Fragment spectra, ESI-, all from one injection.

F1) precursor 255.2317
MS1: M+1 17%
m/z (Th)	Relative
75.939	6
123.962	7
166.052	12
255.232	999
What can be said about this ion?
Composition C16H31O2-; not identified further. tR 25.8 min. Collision energy 35.

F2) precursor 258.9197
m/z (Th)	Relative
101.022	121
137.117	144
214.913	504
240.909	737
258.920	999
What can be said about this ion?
Likely inorganic or metal-containing ion. tR 25.8 min. Collision energy 35.

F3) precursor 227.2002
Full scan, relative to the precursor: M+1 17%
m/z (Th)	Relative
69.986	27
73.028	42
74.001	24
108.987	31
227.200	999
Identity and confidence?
Ion formula probably C14H27O2-. tR 26.0 min. Collision energy 35.

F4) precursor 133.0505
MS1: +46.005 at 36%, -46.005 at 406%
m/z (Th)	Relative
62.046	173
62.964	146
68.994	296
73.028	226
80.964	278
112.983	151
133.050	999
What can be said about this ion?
Ion formula probably C5H9O4-. This scan alone may not settle the call. tR 26.1 min. Collision energy 35.

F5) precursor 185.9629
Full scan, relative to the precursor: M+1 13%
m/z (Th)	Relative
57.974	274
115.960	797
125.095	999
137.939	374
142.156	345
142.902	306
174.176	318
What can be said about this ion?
Likely inorganic or metal-containing ion. This scan alone may not settle the call. tR 26.1 min. Collision energy 35.

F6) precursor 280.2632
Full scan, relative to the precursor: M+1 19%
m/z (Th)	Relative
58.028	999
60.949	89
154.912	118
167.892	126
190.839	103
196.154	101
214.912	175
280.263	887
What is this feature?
C18H34NO-; most likely C18H35NO as [M-H]-. No structure assigned. Much of the strong signal is not assigned to this ion. tR 26.1 min. Collision energy 35.

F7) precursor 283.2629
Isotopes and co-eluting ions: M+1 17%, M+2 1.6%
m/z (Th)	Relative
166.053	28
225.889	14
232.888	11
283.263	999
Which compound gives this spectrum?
Composition C18H35O2-; not identified further. tR 26.1 min. Collision energy 35.

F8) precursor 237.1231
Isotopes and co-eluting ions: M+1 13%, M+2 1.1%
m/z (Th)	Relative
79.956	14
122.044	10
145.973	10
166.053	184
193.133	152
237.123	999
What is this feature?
Ion formula probably C12H17N2O3-. This scan alone may not settle the call. tR 26.2 min. Collision energy 35.

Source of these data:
Sample origin: Mus musculus
MS platform: Thermo Q Exactive Orbitrap
Material: maternal serum
Genotype: Akita diabetic dam
Treatment: 13C-glucose infusion of dam for 3 hours
Time: embryonic day 12
Health: diabetic pregnancy (hyperglycemic)
Title: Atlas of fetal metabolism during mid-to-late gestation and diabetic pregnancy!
